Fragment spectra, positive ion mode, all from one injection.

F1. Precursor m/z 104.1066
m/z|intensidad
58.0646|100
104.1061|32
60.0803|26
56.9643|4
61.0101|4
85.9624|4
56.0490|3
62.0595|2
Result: Tentatively Choline, C[N+](C)(C)CCO or a related isomer (C5H14NO, [M]+). Confidence 0.61. RT 1.8 min.
Peak formulas, by exact mass: 58.0646 = C3H8N+ (loss of C2H6O) | 60.0803 = C3H10N+ (loss of C2H4O) | 104.1061 = C5H14NO+ precursor
Chance of each structure for C5H14NO [M]+: Choline, C[N+](C)(C)CCO, p=0.46 | something else, p=0.54

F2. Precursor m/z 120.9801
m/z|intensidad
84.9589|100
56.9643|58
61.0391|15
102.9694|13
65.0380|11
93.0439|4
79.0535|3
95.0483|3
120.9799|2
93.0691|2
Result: Likely calcium adduct ion: CaCH5O4+. Confidence 0.56. RT 1.9 min.

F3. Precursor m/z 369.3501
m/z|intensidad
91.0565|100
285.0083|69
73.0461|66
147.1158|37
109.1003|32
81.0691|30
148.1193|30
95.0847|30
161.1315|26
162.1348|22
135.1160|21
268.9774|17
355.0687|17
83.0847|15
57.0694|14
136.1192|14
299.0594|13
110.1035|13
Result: Composition C27H45+; not identified further. A better scan would help confirm this. Much of the strong signal is not assigned to this ion. RT 1.9 min.

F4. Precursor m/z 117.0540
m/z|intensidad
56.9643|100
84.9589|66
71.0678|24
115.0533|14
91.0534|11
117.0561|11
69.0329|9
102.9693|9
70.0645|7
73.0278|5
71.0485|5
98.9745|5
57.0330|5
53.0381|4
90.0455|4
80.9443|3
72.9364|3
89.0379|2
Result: Best ion formula, uncertain: C5H9O3+. The call may need more than this one scan. Much of the strong signal is not assigned to this ion. RT 1.9 min.

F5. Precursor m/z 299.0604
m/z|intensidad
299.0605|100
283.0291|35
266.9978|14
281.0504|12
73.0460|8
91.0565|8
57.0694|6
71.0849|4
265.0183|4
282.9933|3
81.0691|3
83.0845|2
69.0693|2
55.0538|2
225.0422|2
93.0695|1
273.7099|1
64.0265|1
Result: Fragments with one fitting formula: 83.0845 C6H11+, 81.0691 C6H9+, 71.0849 C5H11+, 69.0693 C5H9+, 57.0694 C4H9+, 55.0538 C4H7+. RT 1.9 min.

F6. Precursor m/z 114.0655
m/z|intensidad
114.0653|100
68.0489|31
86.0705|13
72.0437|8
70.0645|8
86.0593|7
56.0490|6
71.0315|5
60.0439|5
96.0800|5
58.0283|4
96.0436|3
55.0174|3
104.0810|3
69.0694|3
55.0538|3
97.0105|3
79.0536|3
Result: C4H8N3O+; most likely C4H7N3O as [M+H]+. No structure assigned. RT 1.9 min.

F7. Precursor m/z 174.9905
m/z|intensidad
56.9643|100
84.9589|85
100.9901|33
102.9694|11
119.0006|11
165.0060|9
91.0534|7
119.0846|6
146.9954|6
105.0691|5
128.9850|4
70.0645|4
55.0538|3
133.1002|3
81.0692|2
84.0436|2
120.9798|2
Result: Likely calcium adduct ion: CaC4H7O5+. Confidence 0.93. RT 1.9 min.

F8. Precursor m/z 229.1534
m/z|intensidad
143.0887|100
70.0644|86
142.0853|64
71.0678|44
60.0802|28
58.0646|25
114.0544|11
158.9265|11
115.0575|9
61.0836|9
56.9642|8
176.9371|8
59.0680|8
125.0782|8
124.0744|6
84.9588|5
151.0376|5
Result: Composition C11H21N2O3+; not identified further. Confidence 0.95. RT 1.9 min.
Peak formulas, by exact mass: 58.0646 = C3H8N+ (loss of C8H13NO3) | 60.0802 = C3H10N+ (loss of C8H11NO3) | 70.0644 = C4H8N+ (loss of C7H13NO3) | 114.0544 = C5H8NO2+ (loss of C6H13NO) | 124.0744 = C7H10NO+ (loss of C4H11NO2) | 142.0853 = C7H12NO2+ (loss of C4H9NO)

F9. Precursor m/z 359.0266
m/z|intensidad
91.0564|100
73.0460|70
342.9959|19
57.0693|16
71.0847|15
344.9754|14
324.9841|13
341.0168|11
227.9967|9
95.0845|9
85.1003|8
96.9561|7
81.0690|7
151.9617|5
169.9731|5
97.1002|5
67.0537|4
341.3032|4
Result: Fragments with one fitting formula: 95.0845 C7H11+, 85.1003 C6H13+, 81.0690 C6H9+, 71.0847 C5H11+, 57.0693 C4H9+. RT 1.9 min.

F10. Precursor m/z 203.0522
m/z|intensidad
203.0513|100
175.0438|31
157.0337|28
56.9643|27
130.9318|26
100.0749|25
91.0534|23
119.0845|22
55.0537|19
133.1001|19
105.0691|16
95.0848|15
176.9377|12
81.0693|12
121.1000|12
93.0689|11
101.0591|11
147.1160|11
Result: Best ion formula, uncertain: C6H12NaO6+. A better scan would help confirm this. Much of the strong signal is not assigned to this ion. RT 1.9 min.

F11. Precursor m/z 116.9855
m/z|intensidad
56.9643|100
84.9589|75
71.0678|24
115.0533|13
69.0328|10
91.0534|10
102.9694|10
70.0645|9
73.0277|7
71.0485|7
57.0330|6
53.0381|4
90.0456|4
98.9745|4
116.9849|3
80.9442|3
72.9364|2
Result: Reads as inorganic or metal-containing ion. Confidence 0.80. RT 1.9 min.

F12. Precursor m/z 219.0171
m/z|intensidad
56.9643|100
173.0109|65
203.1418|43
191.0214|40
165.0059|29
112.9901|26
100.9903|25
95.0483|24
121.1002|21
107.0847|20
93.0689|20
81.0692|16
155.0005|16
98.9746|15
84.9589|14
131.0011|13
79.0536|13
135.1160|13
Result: Precursor loses CO to 191.0214, CH2O2 to 173.0109, CH2O2 + H2O to 155.0005, C6H10O5 to 56.9643. RT 1.9 min.

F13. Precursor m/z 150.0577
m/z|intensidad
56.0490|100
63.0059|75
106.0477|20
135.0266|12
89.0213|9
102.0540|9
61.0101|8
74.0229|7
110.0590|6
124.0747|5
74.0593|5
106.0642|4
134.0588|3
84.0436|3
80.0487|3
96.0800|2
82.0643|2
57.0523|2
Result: Likely Methionine, CSCCC(N)C(=O)O (C5H11NO2S, [M+H]+). Much of the strong signal is not assigned to this ion. RT 1.9 min.

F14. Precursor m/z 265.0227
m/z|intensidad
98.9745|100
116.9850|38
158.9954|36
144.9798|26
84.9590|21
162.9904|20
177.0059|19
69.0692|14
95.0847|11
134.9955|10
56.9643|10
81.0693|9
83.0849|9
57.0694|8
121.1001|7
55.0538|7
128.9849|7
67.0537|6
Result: Likely calcium adduct ion: CaC7H13O8+. A better scan would help confirm this. Confidence 0.85. RT 1.9 min.

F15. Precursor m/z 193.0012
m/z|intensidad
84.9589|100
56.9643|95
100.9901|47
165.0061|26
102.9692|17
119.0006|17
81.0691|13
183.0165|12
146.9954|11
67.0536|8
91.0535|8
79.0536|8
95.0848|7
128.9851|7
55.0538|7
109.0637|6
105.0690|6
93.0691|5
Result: Likely calcium adduct ion: CaC4H9O6+. Confidence 0.77. RT 1.9 min.

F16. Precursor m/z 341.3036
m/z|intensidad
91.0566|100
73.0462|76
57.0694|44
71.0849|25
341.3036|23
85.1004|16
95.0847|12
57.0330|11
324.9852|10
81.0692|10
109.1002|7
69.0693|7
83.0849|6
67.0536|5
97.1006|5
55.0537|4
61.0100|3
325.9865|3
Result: Composition C21H41O3+; not identified further. A better scan would help confirm this. Much of the strong signal is not assigned to this ion. RT 1.9 min.

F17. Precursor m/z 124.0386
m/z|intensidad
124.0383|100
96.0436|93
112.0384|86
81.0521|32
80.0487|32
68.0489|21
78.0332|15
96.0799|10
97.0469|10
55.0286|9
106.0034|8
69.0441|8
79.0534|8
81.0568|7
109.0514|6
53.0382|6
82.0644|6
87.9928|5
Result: C6H6NO2+; most likely C6H5NO2 as [M+H]+. No structure assigned. Confidence 0.81. RT 1.9 min.
Peak formulas, by exact mass: 53.0382 = C4H5+ (loss of C2HNO2) | 68.0489 = C4H6N+ (loss of C2O2) | 78.0332 = C5H4N+ (loss of CH2O2) | 80.0487 = C5H6N+ (loss of CO2) | 96.0436 = C5H6NO+ (loss of CO) | 124.0383 = C6H6NO2+ precursor

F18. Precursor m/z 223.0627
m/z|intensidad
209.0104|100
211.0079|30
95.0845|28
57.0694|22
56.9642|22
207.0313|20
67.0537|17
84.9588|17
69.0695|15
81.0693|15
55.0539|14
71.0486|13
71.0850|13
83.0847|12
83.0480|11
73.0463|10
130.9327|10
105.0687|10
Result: Fragments with one fitting formula: 105.0687 C8H9+, 95.0845 C7H11+, 83.0847 C6H11+, 81.0693 C6H9+, 71.0850 C5H11+, 71.0486 C4H7O+, 69.0695 C5H9+, 67.0537 C5H7+, 57.0694 C4H9+, 55.0539 C4H7+. RT 1.9 min.

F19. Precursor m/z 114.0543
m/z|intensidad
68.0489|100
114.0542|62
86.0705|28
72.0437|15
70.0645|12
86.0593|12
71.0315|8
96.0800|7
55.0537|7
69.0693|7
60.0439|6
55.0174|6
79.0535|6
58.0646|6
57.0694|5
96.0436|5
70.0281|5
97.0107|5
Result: C5H8NO2+; most likely C5H7NO2 as [M+H]+. No structure assigned. Confidence 0.86. RT 2.0 min.
Peak formulas, by exact mass: 55.0174 = C3H3O+ (loss of C2H5NO) | 55.0537 = C4H7+ (loss of CHNO2) | 58.0646 = C3H8N+ (loss of C2O2) | 60.0439 = C2H6NO+ (loss of C3H2O) | 68.0489 = C4H6N+ (loss of CH2O2) | 70.0281 = C3H4NO+ (loss of C2H4O) | 70.0645 = C4H8N+ (loss of CO2) | 72.0437 = C3H6NO+ (loss of C2H2O) | 86.0593 = C4H8NO+ (loss of CO) | 96.0436 = C5H6NO+ (loss of H2O) | 114.0542 = C5H8NO2+ precursor

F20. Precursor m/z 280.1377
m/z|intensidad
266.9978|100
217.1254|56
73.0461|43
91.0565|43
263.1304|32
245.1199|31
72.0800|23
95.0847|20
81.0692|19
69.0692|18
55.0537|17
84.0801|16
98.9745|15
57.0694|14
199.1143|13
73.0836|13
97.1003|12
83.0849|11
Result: Composition C11H22NO7+; not identified further. A better scan would help confirm this. Much of the strong signal is not assigned to this ion. RT 2.0 min.

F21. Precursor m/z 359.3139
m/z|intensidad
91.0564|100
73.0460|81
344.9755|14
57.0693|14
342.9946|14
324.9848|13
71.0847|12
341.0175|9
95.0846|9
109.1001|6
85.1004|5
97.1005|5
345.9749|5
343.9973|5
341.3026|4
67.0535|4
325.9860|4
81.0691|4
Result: Composition C21H43O4+; not identified further. Much of the strong signal is not assigned to this ion. RT 2.0 min.

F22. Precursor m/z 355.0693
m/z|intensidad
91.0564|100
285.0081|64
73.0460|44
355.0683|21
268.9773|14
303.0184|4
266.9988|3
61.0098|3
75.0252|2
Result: Reads as siloxane background ion. Confidence 0.95. RT 2.0 min.

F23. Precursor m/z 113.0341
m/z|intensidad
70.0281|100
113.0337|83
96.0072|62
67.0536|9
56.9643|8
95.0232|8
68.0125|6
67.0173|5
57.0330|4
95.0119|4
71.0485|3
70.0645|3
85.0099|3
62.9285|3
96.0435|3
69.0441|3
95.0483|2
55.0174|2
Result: Tentatively Uracil, O=c1cc[nH]c(=O)[nH]1 (C4H4N2O2, [M+H]+). Likely class: Diazines. Confidence 0.61. RT 2.0 min.
Peak formulas, by exact mass: 57.0330 = C3H5O+ (loss of CN2O) | 68.0125 = C3H2NO+ (loss of CH3NO) | 70.0281 = C3H4NO+ (loss of HNCO) | 95.0232 = C4H3N2O+ (loss of H2O) | 96.0072 = C4H2NO2+ (loss of NH3) | 113.0337 = C4H5N2O2+ precursor
Chance of each structure for C4H4N2O2 [M+H]+: Uracil, O=c1cc[nH]c(=O)[nH]1, p=0.61 | something else, p=0.39

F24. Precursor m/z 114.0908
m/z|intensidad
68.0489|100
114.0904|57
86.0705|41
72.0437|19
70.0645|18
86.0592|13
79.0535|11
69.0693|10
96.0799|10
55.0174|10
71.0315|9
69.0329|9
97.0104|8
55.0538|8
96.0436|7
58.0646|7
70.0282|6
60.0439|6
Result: C6H12NO+; most likely C6H11NO as [M+H]+. No structure assigned. Confidence 0.71. RT 2.0 min.
Peak formulas, by exact mass: 55.0174 = C3H3O+ (loss of C3H9N) | 55.0538 = C4H7+ (loss of C2H5NO) | 58.0646 = C3H8N+ (loss of C3H4O) | 60.0439 = C2H6NO+ (loss of C4H6) | 68.0489 = C4H6N+ (loss of C2H6O) | 69.0329 = C4H5O+ (loss of C2H7N) | 69.0693 = C5H9+ (loss of CH3NO) | 70.0282 = C3H4NO+ (loss of C3H8) | 70.0645 = C4H8N+ (loss of C2H4O) | 72.0437 = C3H6NO+ (loss of C3H6) | 79.0535 = C6H7+ (loss of H2O + NH3) | 86.0592 = C4H8NO+ (loss of C2H4) | 96.0799 = C6H10N+ (loss of H2O) | 114.0904 = C6H12NO+ precursor
Chance of each structure for C6H11NO [M+H]+: Caprolactam, OC1=NCCCCC1, p=0.16 | 2-imino-4-methylpentanal, CC(C)CC(=N)C=O, p=0.05 | 2-iminohexanal, CCCCC(=N)C=O, p=0.05 | something else, p=0.74

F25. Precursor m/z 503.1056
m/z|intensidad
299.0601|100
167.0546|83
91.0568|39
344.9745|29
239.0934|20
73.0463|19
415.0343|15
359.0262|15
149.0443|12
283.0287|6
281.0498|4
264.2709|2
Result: Reads as siloxane background ion. Confidence 0.95. RT 2.0 min.

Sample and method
Sample origin: Homo sapiens
Instrument: Orbitrap Fusion Lumos
Preparation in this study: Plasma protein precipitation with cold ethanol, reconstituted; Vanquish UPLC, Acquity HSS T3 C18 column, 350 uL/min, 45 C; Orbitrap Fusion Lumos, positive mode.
Material: plasma (NIST RM 8231 suite)
Method: C18 HSS T3, positive mode
Extract: cold ethanol protein precipitation
Group: suite 2 material A
Project: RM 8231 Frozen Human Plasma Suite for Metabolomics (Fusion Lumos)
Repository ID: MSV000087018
